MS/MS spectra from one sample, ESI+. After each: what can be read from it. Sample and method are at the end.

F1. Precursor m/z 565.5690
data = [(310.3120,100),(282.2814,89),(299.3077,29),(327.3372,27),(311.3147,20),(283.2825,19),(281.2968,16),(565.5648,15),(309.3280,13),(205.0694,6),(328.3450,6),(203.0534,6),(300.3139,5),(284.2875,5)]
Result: Ion formula probably C36H73N2O2+. The call may need more than this one scan. Elutes at 9.8 min.

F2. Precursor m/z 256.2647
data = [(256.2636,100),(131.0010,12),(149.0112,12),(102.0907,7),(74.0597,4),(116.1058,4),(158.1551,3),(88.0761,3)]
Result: Likely formula C16H33NO ([M+H]+, ion C16H34NO+). Elutes at 7.8 min.

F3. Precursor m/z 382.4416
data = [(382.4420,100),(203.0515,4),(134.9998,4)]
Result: Ion formula probably C26H56N+. A better scan would help confirm this. Elutes at 9.0 min.

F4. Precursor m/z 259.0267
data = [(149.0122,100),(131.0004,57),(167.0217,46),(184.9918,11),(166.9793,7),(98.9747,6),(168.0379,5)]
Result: Reads as metal adduct ion. Estimated probability 0.82. Elutes at 7.1 min.

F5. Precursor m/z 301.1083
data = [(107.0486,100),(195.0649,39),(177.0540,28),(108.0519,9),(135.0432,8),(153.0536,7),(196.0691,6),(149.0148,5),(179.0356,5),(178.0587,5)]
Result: Likely formula C17H16O5 ([M+H]+, ion C17H17O5+). Estimated probability 0.89. Elutes at 5.4 min.
Annotated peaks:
  195.0649: C10H11O4+ (loss of C7H6O)
  177.0540: C10H9O3+ (loss of C7H8O2)
  153.0536: C8H9O3+ (loss of C9H8O2)
  135.0432: C8H7O2+ (loss of C9H10O3)
  107.0486: C7H7O+ (loss of C10H10O4)

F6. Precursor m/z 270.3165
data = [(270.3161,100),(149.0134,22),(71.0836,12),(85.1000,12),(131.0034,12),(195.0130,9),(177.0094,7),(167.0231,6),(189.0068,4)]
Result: Composition C18H40N+; not identified further. A better scan would help confirm this. Elutes at 7.3 min.

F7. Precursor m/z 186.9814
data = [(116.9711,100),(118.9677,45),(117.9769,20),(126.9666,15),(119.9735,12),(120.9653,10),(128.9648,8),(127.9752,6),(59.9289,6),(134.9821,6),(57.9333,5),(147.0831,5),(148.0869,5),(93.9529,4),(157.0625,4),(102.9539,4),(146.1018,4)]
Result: Reads as inorganic or metal-containing ion. Estimated probability 0.80. Elutes at 9.9 min.

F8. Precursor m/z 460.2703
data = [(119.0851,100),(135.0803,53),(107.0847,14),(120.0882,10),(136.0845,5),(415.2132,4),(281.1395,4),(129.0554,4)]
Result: By mass alone: 135.0803 C9H11O+, 119.0851 C9H11+, 107.0847 C8H11+. No formula scored well. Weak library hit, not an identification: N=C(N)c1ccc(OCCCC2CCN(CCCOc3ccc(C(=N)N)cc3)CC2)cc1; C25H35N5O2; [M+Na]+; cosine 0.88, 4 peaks. Elutes at 5.8 min.

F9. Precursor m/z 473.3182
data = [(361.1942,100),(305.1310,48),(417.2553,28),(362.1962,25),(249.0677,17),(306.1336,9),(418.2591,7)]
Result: Likely formula C29H45O3P ([M+H]+, ion C29H46O3P+). Elutes at 9.3 min.

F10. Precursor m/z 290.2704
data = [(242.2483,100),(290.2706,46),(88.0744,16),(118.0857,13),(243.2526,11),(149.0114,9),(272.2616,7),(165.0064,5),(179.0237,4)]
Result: Ion formula probably C16H36NO3+. A better scan would help confirm this. Estimated probability 0.75. Elutes at 5.3 min.
Annotated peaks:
  290.2706: C16H36NO3+ (precursor)
  242.2483: C15H32NO+ (loss of CH4O2)
  118.0857: C5H12NO2+ (loss of C11H24O)

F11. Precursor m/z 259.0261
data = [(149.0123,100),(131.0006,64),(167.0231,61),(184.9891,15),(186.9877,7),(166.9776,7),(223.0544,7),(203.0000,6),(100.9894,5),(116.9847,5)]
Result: Reads as metal adduct ion. Estimated probability 0.82. Elutes at 5.9 min.

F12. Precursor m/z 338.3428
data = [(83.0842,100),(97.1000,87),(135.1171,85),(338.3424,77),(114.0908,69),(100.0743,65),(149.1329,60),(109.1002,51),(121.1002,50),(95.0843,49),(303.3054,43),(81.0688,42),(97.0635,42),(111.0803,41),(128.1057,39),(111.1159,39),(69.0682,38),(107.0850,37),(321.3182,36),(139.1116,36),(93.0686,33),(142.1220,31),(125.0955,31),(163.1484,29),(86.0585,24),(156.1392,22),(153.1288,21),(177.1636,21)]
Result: Composition C22H44NO+; not identified further. A better scan would help confirm this. Estimated probability 0.98. Elutes at 9.2 min.
Annotated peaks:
  338.3424: C22H44NO+ (precursor)
  303.3054: C22H39+ (loss of H2O + NH3)
  177.1636: C13H21+ (loss of C9H23NO)
  163.1484: C12H19+ (loss of C10H25NO)
  149.1329: C11H17+ (loss of C11H27NO)
  142.1220: C8H16NO+ (loss of C14H28)
  139.1116: C9H15O+ (loss of C13H29N)
  135.1171: C10H15+
  125.0955: C8H13O+
  121.1002: C9H13+
  114.0908: C6H12NO+
  111.1159: C8H15+
  111.0803: C7H11O+
  109.1002: C8H13+
  107.0850: C8H11+
  81.0688: C6H9+

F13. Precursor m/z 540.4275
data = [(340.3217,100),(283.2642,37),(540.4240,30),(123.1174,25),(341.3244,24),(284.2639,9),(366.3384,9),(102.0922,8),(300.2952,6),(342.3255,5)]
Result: Likely formula C31H57NO6 ([M+H]+, ion C31H58NO6+). Class: Fatty Acyls. Estimated probability 0.81. Elutes at 7.4 min.
Structure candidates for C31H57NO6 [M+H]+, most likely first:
  CCCCCCCCCCCCCCCC(=O)OCCN1C(C)(C)CC(OC(=O)CCC(=O)O)CC1(C)C (in silico): 23%
  not listed: 77%
Annotated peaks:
  540.4240: C31H58NO6+ (precursor)
  340.3217: C21H42NO2+
  283.2642: C18H35O2+
  123.1174: C9H15+
  102.0922: C5H12NO+

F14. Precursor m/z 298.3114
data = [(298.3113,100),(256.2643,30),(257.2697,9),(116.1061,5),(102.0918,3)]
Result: Likely formula C19H39NO ([M+H]+, ion C19H40NO+). Class: Fatty Acyls. Estimated probability 0.99. Elutes at 8.8 min.
Structure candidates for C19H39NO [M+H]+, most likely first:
  Hexadecanoic acid propylamide, CCCCCCCCCCCCCCCC(=O)NCCC: 15%
  Palmitoylisopropylamide, CCCCCCCCCCCCCCCC(=O)NC(C)C: 9%
  not listed: 76%
Annotated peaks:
  298.3113: C19H40NO+ (precursor)
  256.2643: C16H34NO+ (loss of C3H6)
  116.1061: C6H14NO+ (loss of C13H26)
  102.0918: C5H12NO+ (loss of C14H28)

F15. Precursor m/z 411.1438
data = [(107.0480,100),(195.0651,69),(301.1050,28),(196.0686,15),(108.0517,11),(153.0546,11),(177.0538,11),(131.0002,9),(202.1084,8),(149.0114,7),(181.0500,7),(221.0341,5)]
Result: By mass alone: 153.0546 C8H9O3+. Formula candidates: C17H24N4O6P+ 0.09. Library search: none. Elutes at 4.9 min.

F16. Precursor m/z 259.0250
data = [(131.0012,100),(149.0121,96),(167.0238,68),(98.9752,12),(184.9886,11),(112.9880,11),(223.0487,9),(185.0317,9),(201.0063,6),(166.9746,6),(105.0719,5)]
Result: Reads as metal adduct ion. Estimated probability 0.82. Elutes at 5.2 min.

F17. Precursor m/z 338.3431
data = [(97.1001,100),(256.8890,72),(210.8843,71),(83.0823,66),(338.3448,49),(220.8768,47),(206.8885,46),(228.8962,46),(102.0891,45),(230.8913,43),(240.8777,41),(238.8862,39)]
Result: Ion formula probably C22H44NO+. A better scan would help confirm this. Much of the strong signal is not assigned to this ion. Elutes at 9.8 min.

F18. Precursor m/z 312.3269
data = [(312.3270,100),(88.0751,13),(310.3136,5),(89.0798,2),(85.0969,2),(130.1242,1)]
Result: Likely formula C20H41NO ([M+H]+, ion C20H42NO+). A better scan would help confirm this. Estimated probability 0.81. Elutes at 8.9 min.
Annotated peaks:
  312.3270: C20H42NO+ (precursor)
  88.0751: C4H10NO+

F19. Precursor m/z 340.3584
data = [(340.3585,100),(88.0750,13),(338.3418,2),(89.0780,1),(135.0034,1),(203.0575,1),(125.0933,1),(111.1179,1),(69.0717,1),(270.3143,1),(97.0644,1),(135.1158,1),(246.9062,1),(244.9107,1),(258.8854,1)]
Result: Likely formula C22H45NO ([M+H]+, ion C22H46NO+). A better scan would help confirm this. Estimated probability 0.91. Elutes at 9.5 min.
Structure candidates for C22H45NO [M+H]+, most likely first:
  N-octadecylbutanamide, CCCCCCCCCCCCCCCCCCNC(=O)CCC: 32%
  4-octadecylmorpholine, CCCCCCCCCCCCCCCCCCN1CCOCC1: 4%
  Docosanamide, CCCCCCCCCCCCCCCCCCCCCC(N)=O: 3%
  2-methyl-N-octadecylpropanamide, CCCCCCCCCCCCCCCCCCNC(=O)C(C)C: 3%
  not listed: 58%
Annotated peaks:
  340.3585: C22H46NO+ (precursor)
  270.3143: C18H40N+ (loss of C4H6O)
  135.1158: C10H15+
  97.0644: C6H9O+
  88.0750: C4H10NO+

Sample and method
Organism: Malus domestica
MS platform: maXis
Material: apple cider
Strain: Fuji
